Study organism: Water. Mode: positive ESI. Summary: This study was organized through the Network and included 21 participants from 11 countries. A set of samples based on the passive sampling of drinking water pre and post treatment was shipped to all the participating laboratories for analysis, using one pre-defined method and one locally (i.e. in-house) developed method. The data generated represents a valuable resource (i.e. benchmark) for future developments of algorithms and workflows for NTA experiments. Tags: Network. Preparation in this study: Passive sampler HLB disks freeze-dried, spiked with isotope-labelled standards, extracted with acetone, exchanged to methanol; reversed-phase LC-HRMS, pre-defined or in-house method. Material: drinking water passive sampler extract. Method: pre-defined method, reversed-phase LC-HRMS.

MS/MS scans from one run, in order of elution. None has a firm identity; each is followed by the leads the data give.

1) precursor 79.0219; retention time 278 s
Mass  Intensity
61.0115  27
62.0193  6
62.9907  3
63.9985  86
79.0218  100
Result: Best ion formula, uncertain: C2H7OS+.
Assigned peaks: 61.0115 = C2H5S+ (H2O lost) | 79.0218 = C2H7OS+ (precursor)
Chance of each structure for C2H6OS [M+H]+: Dimethyl sulfoxide, C[S+](C)[O-] (31%) | 2-Mercaptoethanol, OCCS (4%) | not listed (65%)

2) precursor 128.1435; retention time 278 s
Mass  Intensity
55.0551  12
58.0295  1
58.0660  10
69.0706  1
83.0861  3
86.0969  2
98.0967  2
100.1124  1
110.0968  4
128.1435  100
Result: Ion C8H18N+, likely [M+H]+ of C8H17N; structure open.
Assigned peaks: 55.0551 = C4H7+ (C4H11N lost) | 58.0660 = C3H8N+ (C5H10 lost) | 69.0706 = C5H9+ (C3H9N lost) | 83.0861 = C6H11+ (C2H7N lost) | 86.0969 = C5H12N+ (C3H6 lost) | 98.0967 = C6H12N+ (C2H6 lost) | 100.1124 = C6H14N+ (C2H4 lost) | 128.1435 = C8H18N+ (precursor)
Chance of each structure for C8H17N [M+H]+: N-ethylhex-2-en-1-amine, CCCC=CCNCC (21%) | N-Ethyl-hexahydro-1H-azepine, CCN1CCCCCC1 (5%) | N-Ethylcyclohexylamine, CCNC1CCCCC1 (3%) | not listed (71%)

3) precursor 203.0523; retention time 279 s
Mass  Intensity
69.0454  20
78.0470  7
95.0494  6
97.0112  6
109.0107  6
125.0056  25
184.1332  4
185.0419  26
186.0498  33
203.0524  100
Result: [M+H]+ of C12H10OS; best candidate, uncertain: Diphenylsulfoxide, [O-][S+](c1ccccc1)c1ccccc1. Class: Benzene and substituted derivatives.
Assigned peaks: 78.0470 = C6H6+• | 95.0494 = C6H7O+ (C6H4S lost) | 97.0112 = C5H5S+ (C7H6O lost) | 109.0107 = C6H5S+ (C6H6O lost) | 125.0056 = C6H5OS+ (C6H6 lost) | 185.0419 = C12H9S+ (H2O lost) | 186.0498 = C12H10S+• | 203.0524 = C12H11OS+ (precursor)
Chance of each structure for C12H10OS [M+H]+: Diphenylsulfoxide, [O-][S+](c1ccccc1)c1ccccc1 (58%) | not listed (42%)

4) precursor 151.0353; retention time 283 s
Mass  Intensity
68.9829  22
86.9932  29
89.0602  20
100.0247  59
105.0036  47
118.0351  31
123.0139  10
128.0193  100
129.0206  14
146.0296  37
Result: Probably not a sample metabolite as such: magnesium adduct ion, MgC5H7N2O2+.

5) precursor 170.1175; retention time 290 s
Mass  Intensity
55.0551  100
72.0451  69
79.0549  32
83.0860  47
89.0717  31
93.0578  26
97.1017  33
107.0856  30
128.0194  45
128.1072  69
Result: Ion C9H16NO2+, likely [M+H]+ of C9H15NO2; structure open.
Assigned peaks: 55.0551 = C4H7+ (C5H9NO2 lost) | 72.0451 = C3H6NO+ (C6H10O lost) | 79.0549 = C6H7+ (C3H9NO2 lost) | 83.0860 = C6H11+ (C3H5NO2 lost) | 93.0578 = C6H7N+• | 97.1017 = C7H13+ (C2H3NO2 lost) | 107.0856 = C8H11+ (CH5NO2 lost) | 128.1072 = C7H14NO+ (C2H2O lost)

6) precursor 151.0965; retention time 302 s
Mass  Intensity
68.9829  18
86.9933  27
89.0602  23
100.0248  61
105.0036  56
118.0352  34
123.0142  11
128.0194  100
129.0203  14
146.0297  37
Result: Best ion formula, uncertain: C6H15O4+. Much of the strong signal is not assigned to this ion.

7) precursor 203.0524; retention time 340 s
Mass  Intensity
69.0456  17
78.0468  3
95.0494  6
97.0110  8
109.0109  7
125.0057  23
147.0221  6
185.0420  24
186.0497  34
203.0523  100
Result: [M+H]+ of C12H10OS; best candidate, uncertain: Diphenylsulfoxide, [O-][S+](c1ccccc1)c1ccccc1.
Assigned peaks: 95.0494 = C6H7O+ (C6H4S lost) | 97.0110 = C5H5S+ (C7H6O lost) | 109.0109 = C6H5S+ (C6H6O lost) | 125.0057 = C6H5OS+ (C6H6 lost) | 185.0420 = C12H9S+ (H2O lost) | 186.0497 = C12H10S+• | 203.0523 = C12H11OS+ (precursor)
Chance of each structure for C12H10OS [M+H]+: Diphenylsulfoxide, [O-][S+](c1ccccc1)c1ccccc1 (58%) | not listed (42%)

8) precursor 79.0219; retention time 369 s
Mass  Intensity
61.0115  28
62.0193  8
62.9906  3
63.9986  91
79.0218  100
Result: Best ion formula, uncertain: C2H7OS+.
Assigned peaks: 61.0115 = C2H5S+ (H2O lost) | 79.0218 = C2H7OS+ (precursor)
Chance of each structure for C2H6OS [M+H]+: Dimethyl sulfoxide, C[S+](C)[O-] (31%) | 2-Mercaptoethanol, OCCS (4%) | not listed (65%)

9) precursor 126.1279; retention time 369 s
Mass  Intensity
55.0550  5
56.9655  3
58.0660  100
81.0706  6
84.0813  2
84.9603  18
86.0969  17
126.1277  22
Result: Best ion formula, uncertain: C8H16N+.
Assigned peaks: 55.0550 = C4H7+ (C4H9N lost) | 58.0660 = C3H8N+ (C5H8 lost) | 81.0706 = C6H9+ (C2H7N lost) | 86.0969 = C5H12N+ (C3H4 lost) | 126.1277 = C8H16N+ (precursor)

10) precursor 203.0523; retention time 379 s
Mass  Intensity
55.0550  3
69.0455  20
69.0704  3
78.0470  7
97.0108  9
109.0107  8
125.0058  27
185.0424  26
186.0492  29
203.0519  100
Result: [M+H]+ of C12H10OS; best candidate, uncertain: Diphenylsulfoxide, [O-][S+](c1ccccc1)c1ccccc1. Class: Benzene and substituted derivatives.
Assigned peaks: 55.0550 = C4H7+ (C8H4OS lost) | 78.0470 = C6H6+• | 97.0108 = C5H5S+ (C7H6O lost) | 109.0107 = C6H5S+ (C6H6O lost) | 125.0058 = C6H5OS+ (C6H6 lost) | 185.0424 = C12H9S+ (H2O lost) | 186.0492 = C12H10S+• | 203.0519 = C12H11OS+ (precursor)
Chance of each structure for C12H10OS [M+H]+: Diphenylsulfoxide, [O-][S+](c1ccccc1)c1ccccc1 (58%) | not listed (42%)

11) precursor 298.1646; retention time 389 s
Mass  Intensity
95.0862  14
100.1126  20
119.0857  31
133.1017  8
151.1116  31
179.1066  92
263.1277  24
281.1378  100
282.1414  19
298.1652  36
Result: Ion formula C15H24NO5+; adduct and structure open.
Assigned peaks: 95.0862 = C7H11+ | 119.0857 = C9H11+ (C6H13NO5 lost) | 133.1017 = C10H13+ (C5H11NO5 lost) | 151.1116 = C10H15O+ (C5H9NO4 lost) | 179.1066 = C11H15O2+ (C4H9NO3 lost) | 263.1277 = C15H19O4+ (H2O + NH3 lost) | 298.1652 = C15H24NO5+ (precursor)

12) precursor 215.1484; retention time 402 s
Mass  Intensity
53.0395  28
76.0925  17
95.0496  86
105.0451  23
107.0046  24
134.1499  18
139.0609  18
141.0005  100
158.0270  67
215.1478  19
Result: Unassigned.

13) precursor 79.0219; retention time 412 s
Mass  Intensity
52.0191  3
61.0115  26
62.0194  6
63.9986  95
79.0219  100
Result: Best ion formula, uncertain: C2H7OS+.
Assigned peaks: 61.0115 = C2H5S+ (H2O lost) | 79.0219 = C2H7OS+ (precursor)
Chance of each structure for C2H6OS [M+H]+: Dimethyl sulfoxide, C[S+](C)[O-] (31%) | 2-Mercaptoethanol, OCCS (4%) | not listed (65%)

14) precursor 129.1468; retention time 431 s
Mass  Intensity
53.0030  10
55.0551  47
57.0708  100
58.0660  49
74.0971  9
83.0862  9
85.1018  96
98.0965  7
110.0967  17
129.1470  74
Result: Best ion formula, uncertain: C8H18N+. What was isolated is the M+1 isotope of that ion.

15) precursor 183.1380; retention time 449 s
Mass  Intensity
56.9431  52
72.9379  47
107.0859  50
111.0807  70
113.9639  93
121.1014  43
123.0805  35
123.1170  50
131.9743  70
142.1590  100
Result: Ion C11H19O2+, likely [M+H]+ of C11H18O2; structure open.

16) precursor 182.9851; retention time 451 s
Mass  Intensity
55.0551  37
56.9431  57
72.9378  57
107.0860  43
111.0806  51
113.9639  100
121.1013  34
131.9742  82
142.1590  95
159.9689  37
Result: No annotation.

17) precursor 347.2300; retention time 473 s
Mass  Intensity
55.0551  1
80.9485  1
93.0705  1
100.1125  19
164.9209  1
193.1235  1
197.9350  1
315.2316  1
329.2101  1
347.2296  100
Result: Small ions: 100.1125 C6H14N+, 93.0705 C7H9+.

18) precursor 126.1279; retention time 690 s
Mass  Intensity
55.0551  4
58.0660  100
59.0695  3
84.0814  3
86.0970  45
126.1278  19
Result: Best ion formula, uncertain: C8H16N+.
Assigned peaks: 55.0551 = C4H7+ (C4H9N lost) | 58.0660 = C3H8N+ (C5H8 lost) | 86.0970 = C5H12N+ (C3H4 lost) | 126.1278 = C8H16N+ (precursor)

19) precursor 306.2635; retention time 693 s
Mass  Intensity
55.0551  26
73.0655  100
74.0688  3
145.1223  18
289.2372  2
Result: Best ion formula, uncertain: C16H36NO4+.
Assigned peaks: 55.0551 = C4H7+ | 73.0655 = C4H9O+ | 145.1223 = C8H17O2+ (C8H19NO2 lost)
Chance of each structure for C16H32O4 [M+NH4]+: 1,6,11,16-tetraoxacycloicosane, C1CCOCCCCOCCCCOCCCCOC1 (18%) | not listed (82%)

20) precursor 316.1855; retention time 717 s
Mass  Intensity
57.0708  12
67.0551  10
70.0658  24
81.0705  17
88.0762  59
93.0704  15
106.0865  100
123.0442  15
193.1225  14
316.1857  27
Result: Small ions: 123.0442 C7H7O2+, 106.0865 C4H12NO2+, 93.0704 C7H9+, 88.0762 C4H10NO+, 81.0705 C6H9+.

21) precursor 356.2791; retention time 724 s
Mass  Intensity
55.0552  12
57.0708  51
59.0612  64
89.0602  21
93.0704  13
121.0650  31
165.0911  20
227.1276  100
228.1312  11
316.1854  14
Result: [M+NH4]+ of C20H34O4; best candidate, uncertain: CC(C)(C)CC(C)(C)c1ccc(OCCOCCOCCO)cc1.
Assigned peaks: 55.0552 = C4H7+ | 57.0708 = C4H9+ | 93.0704 = C7H9+ | 121.0650 = C8H9O+ | 165.0911 = C10H13O2+ (C10H25NO2 lost) | 227.1276 = C12H19O4+ (C8H19N lost)
Chance of each structure for C20H34O4 [M+NH4]+: CC(C)(C)CC(C)(C)c1ccc(OCCOCCOCCO)cc1 (58%) | not listed (42%)

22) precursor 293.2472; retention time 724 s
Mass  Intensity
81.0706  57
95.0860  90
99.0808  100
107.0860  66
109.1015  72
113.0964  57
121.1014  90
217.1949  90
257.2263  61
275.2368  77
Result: Ion C19H33O2+, likely [M+H]+ of C19H32O2; structure open.
Assigned peaks: 81.0706 = C6H9+ | 95.0860 = C7H11+ (C12H22O2 lost) | 99.0808 = C6H11O+ (C13H22O lost) | 107.0860 = C8H11+ (C11H22O2 lost) | 109.1015 = C8H13+ (C11H20O2 lost) | 113.0964 = C7H13O+ (C12H20O lost) | 121.1014 = C9H13+ (C10H20O2 lost) | 217.1949 = C16H25+ (C3H8O2 lost) | 257.2263 = C19H29+ (2 H2O lost) | 275.2368 = C19H31O+ (H2O lost)

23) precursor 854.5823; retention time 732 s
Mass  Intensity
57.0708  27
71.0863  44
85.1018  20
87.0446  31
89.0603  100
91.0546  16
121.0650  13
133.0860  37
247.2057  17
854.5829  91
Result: [M+NH4]+ of C43H80O15; a weak lead is CCCCCCCCCc1ccc(OCCOCCOCCOCCOCCOCCOCCOCCOCCOCCOCCOCCOCCOCCO)cc1 or something close to it.
Assigned peaks: 57.0708 = C4H9+ | 71.0863 = C5H11+ | 85.1018 = C6H13+ | 87.0446 = C4H7O2+ | 89.0603 = C4H9O2+ | 91.0546 = C7H7+ | 121.0650 = C8H9O+ | 133.0860 = C6H13O3+ | 247.2057 = C17H27O+ | 854.5829 = C43H84NO15+ (precursor)
Chance of each structure for C43H80O15 [M+NH4]+: CCCCCCCCCc1ccc(OCCOCCOCCOCCOCCOCCOCCOCCOCCOCCOCCOCCOCCOCCO)cc1 (33%) | CCC(C)CCC(CC)c1ccc(OCCOCCOCCOCCOCCOCCOCCOCCOCCOCCOCCOCCOCCOCCO)cc1 (6%) | CCCCCCC(C)(C)c1ccc(OCCOCCOCCOCCOCCOCCOCCOCCOCCOCCOCCOCCOCCOCCO)cc1 (4%) | not listed (57%)

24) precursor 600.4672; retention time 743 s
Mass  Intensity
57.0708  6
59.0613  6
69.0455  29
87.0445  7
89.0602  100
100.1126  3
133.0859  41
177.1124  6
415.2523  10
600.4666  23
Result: [M+NH4]+ of C30H62O10; probably Polidocanol, CCCCCCCCCCCCOCCOCCOCCOCCOCCOCCOCCOCCOCCO or a near isomer. Class: Organooxygen compounds.
Assigned peaks: 57.0708 = C4H9+ | 87.0445 = C4H7O2+ | 89.0602 = C4H9O2+ | 133.0859 = C6H13O3+ | 177.1124 = C8H17O4+ | 600.4666 = C30H66NO10+ (precursor)
Chance of each structure for C30H62O10 [M+NH4]+: Polidocanol, CCCCCCCCCCCCOCCOCCOCCOCCOCCOCCOCCOCCOCCO (83%) | not listed (17%)

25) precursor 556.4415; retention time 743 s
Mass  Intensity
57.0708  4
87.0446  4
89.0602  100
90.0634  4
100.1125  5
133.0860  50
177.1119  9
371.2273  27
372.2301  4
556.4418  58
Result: [M+NH4]+ of C28H58O9; probably Octaethylene glycol monododecyl ether, CCCCCCCCCCCCOCCOCCOCCOCCOCCOCCOCCOCCO or a near isomer. Class: Organooxygen compounds.
Assigned peaks: 89.0602 = C4H9O2+ | 133.0860 = C6H13O3+ | 177.1119 = C8H17O4+ | 371.2273 = C16H35O9+ (C12H27N lost) | 556.4418 = C28H62NO9+ (precursor)
Chance of each structure for C28H58O9 [M+NH4]+: Octaethylene glycol monododecyl ether, CCCCCCCCCCCCOCCOCCOCCOCCOCCOCCOCCOCCO (72%) | not listed (28%)

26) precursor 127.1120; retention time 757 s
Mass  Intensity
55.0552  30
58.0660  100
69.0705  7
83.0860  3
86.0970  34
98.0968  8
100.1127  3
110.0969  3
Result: Small ions: 98.0968 C6H12N+, 86.0970 C5H12N+, 69.0705 C5H9+. Commonly read as 86.0970 (leucine or isoleucine immonium), though other structures fit.

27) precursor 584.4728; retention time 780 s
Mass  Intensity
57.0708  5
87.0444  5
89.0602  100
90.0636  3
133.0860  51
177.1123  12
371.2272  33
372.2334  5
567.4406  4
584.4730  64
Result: [M+NH4]+ of C30H62O9; a weak lead is CCCCCCCCCCCCCCOCCOCCOCCOCCOCCOCCOCCOCCO or something close to it. Class: Organooxygen compounds.
Assigned peaks: 57.0708 = C4H9+ | 87.0444 = C4H7O2+ | 89.0602 = C4H9O2+ | 133.0860 = C6H13O3+ | 177.1123 = C8H17O4+ | 584.4730 = C30H66NO9+ (precursor)
Chance of each structure for C30H62O9 [M+NH4]+: CCCCCCCCCCCCCCOCCOCCOCCOCCOCCOCCOCCOCCO (59%) | not listed (41%)

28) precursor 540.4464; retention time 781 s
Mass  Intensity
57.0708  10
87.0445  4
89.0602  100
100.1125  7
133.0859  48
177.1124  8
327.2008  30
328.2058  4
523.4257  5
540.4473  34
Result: [M+NH4]+ of C28H58O8; a weak lead is CCCCCCCCCCCCCCOCCOCCOCCOCCOCCOCCOCCO or something close to it. Class: Organooxygen compounds.
Assigned peaks: 57.0708 = C4H9+ | 540.4473 = C28H62NO8+ (precursor)
Chance of each structure for C28H58O8 [M+NH4]+: CCCCCCCCCCCCCCOCCOCCOCCOCCOCCOCCOCCO (60%) | not listed (40%)

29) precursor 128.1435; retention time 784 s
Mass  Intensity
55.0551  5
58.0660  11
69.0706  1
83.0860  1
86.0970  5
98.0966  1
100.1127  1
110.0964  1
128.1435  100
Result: Ion C8H18N+, likely [M+H]+ of C8H17N; structure open.
Assigned peaks: 55.0551 = C4H7+ (C4H11N lost) | 58.0660 = C3H8N+ (C5H10 lost) | 69.0706 = C5H9+ (C3H9N lost) | 83.0860 = C6H11+ (C2H7N lost) | 86.0970 = C5H12N+ (C3H6 lost) | 98.0966 = C6H12N+ (C2H6 lost) | 100.1127 = C6H14N+ (C2H4 lost) | 128.1435 = C8H18N+ (precursor)
Chance of each structure for C8H17N [M+H]+: N-ethylhex-2-en-1-amine, CCCC=CCNCC (21%) | N-Ethyl-hexahydro-1H-azepine, CCN1CCCCCC1 (5%) | N-Ethylcyclohexylamine, CCNC1CCCCC1 (3%) | not listed (71%)

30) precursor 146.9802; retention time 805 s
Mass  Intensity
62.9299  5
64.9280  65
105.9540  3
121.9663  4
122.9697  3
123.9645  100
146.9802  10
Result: Reads as inorganic or metal-containing ion.
